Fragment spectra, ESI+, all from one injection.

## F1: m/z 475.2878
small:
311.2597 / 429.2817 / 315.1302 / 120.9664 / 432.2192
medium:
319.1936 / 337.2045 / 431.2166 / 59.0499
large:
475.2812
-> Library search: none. No confident formula. Low-mass fragments fit 59.0499 C3H7O+. Eluted at 30.5 min.

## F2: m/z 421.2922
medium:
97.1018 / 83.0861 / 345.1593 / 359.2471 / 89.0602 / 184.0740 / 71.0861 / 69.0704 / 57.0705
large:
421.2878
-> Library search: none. No confident formula. Low-mass fragments fit 97.1018 C7H13+, 89.0602 C4H9O2+, 83.0861 C6H11+, 71.0861 C5H11+, 69.0704 C5H9+, 57.0705 C4H9+. Eluted at 30.6 min.

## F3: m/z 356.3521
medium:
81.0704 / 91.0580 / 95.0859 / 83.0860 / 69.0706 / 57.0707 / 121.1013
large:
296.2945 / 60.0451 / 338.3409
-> C22H46NO2+; most likely C22H45NO2 as [M+H]+. No structure assigned. Eluted at 30.5 min.

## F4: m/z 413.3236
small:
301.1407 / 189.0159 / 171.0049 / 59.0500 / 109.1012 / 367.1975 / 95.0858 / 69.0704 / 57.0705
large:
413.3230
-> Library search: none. No confident formula. Low-mass fragments fit 109.1012 C8H13+, 95.0858 C7H11+, 69.0704 C5H9+, 57.0705 C4H9+. Eluted at 30.5 min.

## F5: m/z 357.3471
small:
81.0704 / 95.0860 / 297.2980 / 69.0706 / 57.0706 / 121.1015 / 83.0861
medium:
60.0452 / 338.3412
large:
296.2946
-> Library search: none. Formula candidates: C21H45N2O2+ (71% of fragment height). The first would be C21H44N2O2 as [M+H]+. Assuming C21H45N2O2+: fragment formulas: 296.2946 C19H38NO+, 121.1015 C9H13+, 95.0860 C7H11+, 83.0861 C6H11+, 81.0704 C6H9+, 69.0706 C5H9+, 60.0452 C2H6NO+, 57.0706 C4H9+. Eluted at 30.6 min.

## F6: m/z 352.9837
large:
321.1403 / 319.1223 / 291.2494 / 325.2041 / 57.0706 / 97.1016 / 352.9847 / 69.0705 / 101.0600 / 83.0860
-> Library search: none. No confident formula. Low-mass fragments fit 101.0600 C5H9O2+, 97.1016 C7H13+, 83.0860 C6H11+, 69.0705 C5H9+, 57.0706 C4H9+. Eluted at 30.7 min.

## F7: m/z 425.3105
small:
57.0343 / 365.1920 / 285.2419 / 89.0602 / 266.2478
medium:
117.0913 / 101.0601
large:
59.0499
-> [M+H]+ of C21H44O8, probably PPG (7), CC(O)COC(C)COC(C)COC(C)COC(C)COC(C)COC(C)CO. (p = 0.71). Eluted at 30.6 min.
Ranked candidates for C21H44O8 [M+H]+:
  PPG (7), CC(O)COC(C)COC(C)COC(C)COC(C)COC(C)COC(C)CO 0.71
  something else 0.29
Peak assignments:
  117.0913 C6H13O2+
  101.0601 C5H9O2+
  89.0602 C4H9O2+ (*COC(C)CO)
  59.0499 C3H7O+
  57.0343 C3H5O+

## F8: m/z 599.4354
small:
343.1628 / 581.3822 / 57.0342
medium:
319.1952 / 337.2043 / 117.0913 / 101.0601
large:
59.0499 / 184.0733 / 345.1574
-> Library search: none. No confident formula. Low-mass fragments fit 117.0913 C6H13O2+, 101.0601 C5H9O2+, 57.0342 C3H5O+. Eluted at 30.4 min.

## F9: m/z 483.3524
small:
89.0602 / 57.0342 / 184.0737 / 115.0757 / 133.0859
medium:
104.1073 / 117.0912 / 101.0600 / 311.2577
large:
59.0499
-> Tentatively CC(O)COC(C)COC(C)COC(C)COCC(C)OCC(C)OCC(C)OCC(C)O or a related isomer (C24H50O9, [M+H]+). (p = 0.50). Eluted at 30.6 min.
Ranked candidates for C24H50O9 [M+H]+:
  PPG (8), CC(O)COC(C)COC(C)COC(C)COC(C)COC(C)COC(C)COC(C)CO 0.30
  CC(O)COC(C)COC(C)COC(C)COCC(C)OCC(C)OCC(C)OCC(C)O 0.09
  something else 0.61
Peak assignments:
  133.0859 C6H13O3+
  117.0912 C6H13O2+
  115.0757 C6H11O2+
  101.0600 C5H9O2+
  89.0602 C4H9O2+
  59.0499 C3H7O+
  57.0342 C3H5O+

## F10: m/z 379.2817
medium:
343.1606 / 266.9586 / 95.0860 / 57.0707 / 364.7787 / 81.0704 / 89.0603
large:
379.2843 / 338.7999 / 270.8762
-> C21H40NaO4+; most likely C21H40O4 as [M+Na]+. No structure assigned. Eluted at 30.5 min.

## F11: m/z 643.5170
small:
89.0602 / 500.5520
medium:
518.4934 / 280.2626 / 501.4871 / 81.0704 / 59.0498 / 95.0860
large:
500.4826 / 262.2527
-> Tentatively CCCCCCCCCC=CCCC=CC(O)C(COP(=O)(O)CCN)NC(=O)CCCCCCCCCCCCCCC or a related isomer (C36H71N2O5P, [M+H]+). Likely class: Sphingolipids. (p = 0.52). Eluted at 30.6 min.
Ranked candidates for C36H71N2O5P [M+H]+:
  CCCCCCCCCC=CCCC=CC(O)C(COP(=O)(O)CCN)NC(=O)CCCCCCCCCCCCCCC 0.37
  something else 0.63
Peak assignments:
  518.4934 C34H64NO2+
  500.4826 C34H62NO+
  262.2527 C18H32N+
  95.0860 C7H11+
  81.0704 C6H9+
  59.0498 C3H7O+

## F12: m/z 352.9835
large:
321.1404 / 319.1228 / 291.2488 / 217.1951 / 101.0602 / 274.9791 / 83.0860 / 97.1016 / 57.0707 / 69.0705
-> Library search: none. No confident formula. Low-mass fragments fit 101.0602 C5H9O2+, 97.1016 C7H13+, 83.0860 C6H11+, 69.0705 C5H9+. Eluted at 30.5 min.

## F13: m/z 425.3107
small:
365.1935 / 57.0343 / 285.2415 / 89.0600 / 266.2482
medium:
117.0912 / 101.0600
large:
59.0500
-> [M+H]+ of C21H44O8, probably PPG (7), CC(O)COC(C)COC(C)COC(C)COC(C)COC(C)COC(C)CO. (p = 0.71). Eluted at 30.6 min.
Ranked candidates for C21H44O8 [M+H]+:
  PPG (7), CC(O)COC(C)COC(C)COC(C)COC(C)COC(C)COC(C)CO 0.71
  something else 0.29
Peak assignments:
  117.0912 C6H13O2+
  101.0600 C5H9O2+
  89.0600 C4H9O2+ (*COC(C)CO)
  59.0500 C3H7O+
  57.0343 C3H5O+

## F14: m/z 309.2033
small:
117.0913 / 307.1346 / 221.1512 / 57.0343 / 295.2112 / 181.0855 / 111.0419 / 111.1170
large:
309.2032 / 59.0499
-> [M+Na]+ of C16H30O4; best candidate, uncertain: 2,2,4-Trimethyl-1,3-pentadienol diisobutyrate, CC(C)C(=O)OCC(C)(C)C(OC(=O)C(C)C)C(C)C. (p = 0.52). Eluted at 30.4 min.
Ranked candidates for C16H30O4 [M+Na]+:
  2,2,4-Trimethyl-1,3-pentadienol diisobutyrate, CC(C)C(=O)OCC(C)(C)C(OC(=O)C(C)C)C(C)C 0.52
  something else 0.48
Peak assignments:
  309.2032 precursor
  221.1512 C12H22NaO2+ loss of C4H8O2
  117.0913 C6H13O2+
  111.1170 C8H15+
  111.0419 C4H8NaO2+
  59.0499 C3H7O+
  57.0343 C3H5O+

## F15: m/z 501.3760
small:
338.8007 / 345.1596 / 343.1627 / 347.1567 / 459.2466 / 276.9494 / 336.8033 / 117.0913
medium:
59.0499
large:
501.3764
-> Tentative composition C26H54NaO7+. Another ion of the same compound would help confirm this. Eluted at 30.6 min.

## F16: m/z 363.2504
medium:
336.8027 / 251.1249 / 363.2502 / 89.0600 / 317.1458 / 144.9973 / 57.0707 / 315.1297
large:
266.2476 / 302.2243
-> C20H36NaO4+; most likely C20H36O4 as [M+Na]+. No structure assigned. Eluted at 30.5 min.

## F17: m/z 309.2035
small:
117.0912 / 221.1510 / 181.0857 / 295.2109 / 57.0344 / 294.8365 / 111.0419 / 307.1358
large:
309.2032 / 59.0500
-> [M+Na]+ of C16H30O4; best candidate, uncertain: 2,2,4-Trimethyl-1,3-pentadienol diisobutyrate, CC(C)C(=O)OCC(C)(C)C(OC(=O)C(C)C)C(C)C. (p = 0.52). Eluted at 30.6 min.
Ranked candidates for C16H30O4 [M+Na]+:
  2,2,4-Trimethyl-1,3-pentadienol diisobutyrate, CC(C)C(=O)OCC(C)(C)C(OC(=O)C(C)C)C(C)C 0.52
  something else 0.48
Peak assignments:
  309.2032 precursor
  221.1510 C12H22NaO2+ loss of C4H8O2
  117.0912 C6H13O2+
  111.0419 C4H8NaO2+
  59.0500 C3H7O+
  57.0344 C3H5O+

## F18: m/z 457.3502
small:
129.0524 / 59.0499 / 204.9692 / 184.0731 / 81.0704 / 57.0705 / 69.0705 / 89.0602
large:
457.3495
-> Tentative composition C24H50NaO6+. Another ion of the same compound would help confirm this. (p = 0.68). Eluted at 30.6 min.
Peak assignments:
  457.3495 precursor
  129.0524 C4H10NaO3+
  81.0704 C6H9+
  69.0705 C5H9+
  59.0499 C3H7O+
  57.0705 C4H9+

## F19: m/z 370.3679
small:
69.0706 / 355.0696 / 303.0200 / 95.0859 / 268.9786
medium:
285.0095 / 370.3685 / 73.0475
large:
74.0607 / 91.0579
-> C23H48NO2+; most likely C23H47NO2 as [M+H]+. No structure assigned. (p = 0.79). Eluted at 30.6 min.
Ranked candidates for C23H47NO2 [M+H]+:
  1-hydroxy-2,2,6,6-tetramethyl-4-tetradecoxypiperidine, CCCCCCCCCCCCCCOC1CC(C)(C)N(O)C(C)(C)C1 0.12
  something else 0.88
Peak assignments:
  370.3685 precursor
  95.0859 C7H11+
  74.0607 C3H8NO+
  69.0706 C5H9+

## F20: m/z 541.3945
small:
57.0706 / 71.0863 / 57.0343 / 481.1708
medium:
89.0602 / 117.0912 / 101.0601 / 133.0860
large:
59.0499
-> [M+H]+ of C27H56O10; best candidate, uncertain: PPG (9), CC(O)COC(C)COC(C)COC(C)COC(C)COC(C)COC(C)COC(C)COC(C)CO. Likely class: Organooxygen compounds. (p = 0.50). Eluted at 30.5 min.
Ranked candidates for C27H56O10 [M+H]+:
  PPG (9), CC(O)COC(C)COC(C)COC(C)COC(C)COC(C)COC(C)COC(C)COC(C)CO 0.50
  something else 0.50
Peak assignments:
  133.0860 C6H13O3+
  117.0912 C6H13O2+
  101.0601 C5H9O2+
  89.0602 C4H9O2+
  71.0863 C5H11+
  59.0499 C3H7O+
  57.0706 C4H9+
  57.0343 C3H5O+

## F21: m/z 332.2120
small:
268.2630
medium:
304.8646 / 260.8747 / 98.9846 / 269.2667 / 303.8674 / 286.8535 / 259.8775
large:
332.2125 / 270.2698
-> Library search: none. No confident formula. Eluted at 30.6 min.

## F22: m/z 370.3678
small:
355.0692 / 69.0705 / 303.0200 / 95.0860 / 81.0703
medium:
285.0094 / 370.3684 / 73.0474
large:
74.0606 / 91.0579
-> C23H48NO2+; most likely C23H47NO2 as [M+H]+. No structure assigned. (p = 0.79). Eluted at 30.5 min.
Ranked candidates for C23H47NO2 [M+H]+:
  1-hydroxy-2,2,6,6-tetramethyl-4-tetradecoxypiperidine, CCCCCCCCCCCCCCOC1CC(C)(C)N(O)C(C)(C)C1 0.12
  something else 0.88
Peak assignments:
  370.3684 precursor
  95.0860 C7H11+
  81.0703 C6H9+
  74.0606 C3H8NO+
  69.0705 C5H9+

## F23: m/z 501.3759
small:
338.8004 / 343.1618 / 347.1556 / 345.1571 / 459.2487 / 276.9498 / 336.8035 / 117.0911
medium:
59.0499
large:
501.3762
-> Tentative composition C26H54NaO7+. Another ion of the same compound would help confirm this. Eluted at 30.5 min.

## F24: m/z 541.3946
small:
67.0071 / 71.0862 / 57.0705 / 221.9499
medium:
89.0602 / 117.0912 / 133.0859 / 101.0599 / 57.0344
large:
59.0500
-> Likely PPG (9), CC(O)COC(C)COC(C)COC(C)COC(C)COC(C)COC(C)COC(C)COC(C)CO or a close isomer (C27H56O10, [M+H]+). Likely class: Organooxygen compounds. (p = 0.77). Eluted at 30.6 min.
Ranked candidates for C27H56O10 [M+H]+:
  PPG (9), CC(O)COC(C)COC(C)COC(C)COC(C)COC(C)COC(C)COC(C)COC(C)CO 0.50
  something else 0.50
Peak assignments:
  133.0859 C6H13O3+
  117.0912 C6H13O2+
  101.0599 C5H9O2+
  89.0602 C4H9O2+
  71.0862 C5H11+
  59.0500 C3H7O+
  57.0705 C4H9+
  57.0344 C3H5O+

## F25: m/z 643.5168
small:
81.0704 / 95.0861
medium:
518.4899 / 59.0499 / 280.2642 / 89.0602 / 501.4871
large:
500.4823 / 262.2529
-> Tentatively CCCCCCCCCC=CCCC=CC(O)C(COP(=O)(O)CCN)NC(=O)CCCCCCCCCCCCCCC or a related isomer (C36H71N2O5P, [M+H]+). (p = 0.52). Eluted at 30.7 min.
Ranked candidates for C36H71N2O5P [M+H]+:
  CCCCCCCCCC=CCCC=CC(O)C(COP(=O)(O)CCN)NC(=O)CCCCCCCCCCCCCCC 0.37
  something else 0.63
Peak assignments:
  500.4823 C34H62NO+
  280.2642 C18H34NO+
  262.2529 C18H32N+
  95.0861 C7H11+
  81.0704 C6H9+
  59.0499 C3H7O+

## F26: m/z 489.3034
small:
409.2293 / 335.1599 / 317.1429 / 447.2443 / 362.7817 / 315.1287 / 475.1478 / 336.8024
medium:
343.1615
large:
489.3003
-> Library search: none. No confident formula. Eluted at 30.5 min.

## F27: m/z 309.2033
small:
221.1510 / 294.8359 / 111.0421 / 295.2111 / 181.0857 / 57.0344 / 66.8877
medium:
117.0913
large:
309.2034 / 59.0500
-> [M+Na]+ of C16H30O4; best candidate, uncertain: 2,2,4-Trimethyl-1,3-pentadienol diisobutyrate, CC(C)C(=O)OCC(C)(C)C(OC(=O)C(C)C)C(C)C. (p = 0.52). Eluted at 30.5 min.
Ranked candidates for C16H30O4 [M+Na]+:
  2,2,4-Trimethyl-1,3-pentadienol diisobutyrate, CC(C)C(=O)OCC(C)(C)C(OC(=O)C(C)C)C(C)C 0.52
  something else 0.48
Peak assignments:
  309.2034 precursor
  221.1510 C12H22NaO2+ loss of C4H8O2
  117.0913 C6H13O2+
  111.0421 C4H8NaO2+
  59.0500 C3H7O+
  57.0344 C3H5O+

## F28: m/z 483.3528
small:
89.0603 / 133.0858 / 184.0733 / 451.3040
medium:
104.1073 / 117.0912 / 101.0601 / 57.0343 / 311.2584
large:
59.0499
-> Tentatively CC(O)COC(C)COC(C)COC(C)COCC(C)OCC(C)OCC(C)OCC(C)O or a related isomer (C24H50O9, [M+H]+). (p = 0.50). Eluted at 30.5 min.
Ranked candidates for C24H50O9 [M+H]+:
  PPG (8), CC(O)COC(C)COC(C)COC(C)COC(C)COC(C)COC(C)COC(C)CO 0.30
  CC(O)COC(C)COC(C)COC(C)COCC(C)OCC(C)OCC(C)OCC(C)O 0.09
  something else 0.61
Peak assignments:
  133.0858 C6H13O3+
  117.0912 C6H13O2+
  101.0601 C5H9O2+
  89.0603 C4H9O2+
  59.0499 C3H7O+
  57.0343 C3H5O+

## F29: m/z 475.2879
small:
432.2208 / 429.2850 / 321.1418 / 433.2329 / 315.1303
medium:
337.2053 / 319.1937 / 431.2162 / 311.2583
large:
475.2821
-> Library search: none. No confident formula. Losses from the precursor: CH2O2 to 429.2850. Eluted at 30.6 min.

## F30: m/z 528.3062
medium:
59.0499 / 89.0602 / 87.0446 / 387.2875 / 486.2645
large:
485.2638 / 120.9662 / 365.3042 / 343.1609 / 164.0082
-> A weak lead: LPE 20:2, C25H48NO7P, [M+Na]+. (p = 0.63). Eluted at 30.6 min.
Peak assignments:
  485.2638 C23H43NaO7P+ loss of C2H5N
  387.2875 C23H40NaO3+
  365.3042 C21H42NaO3+
  164.0082 C2H8NNaO4P+
  87.0446 C4H7O2+
  59.0499 C3H7O+

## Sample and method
Species: Bathymodiolus azoricus
Mass spectrometer: Q Exactive
Study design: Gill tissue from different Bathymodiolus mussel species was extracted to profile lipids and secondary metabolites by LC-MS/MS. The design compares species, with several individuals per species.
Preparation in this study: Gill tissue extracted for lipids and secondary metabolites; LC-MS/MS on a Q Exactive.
Material: gill tissue
Study: Bathymodiolus comp
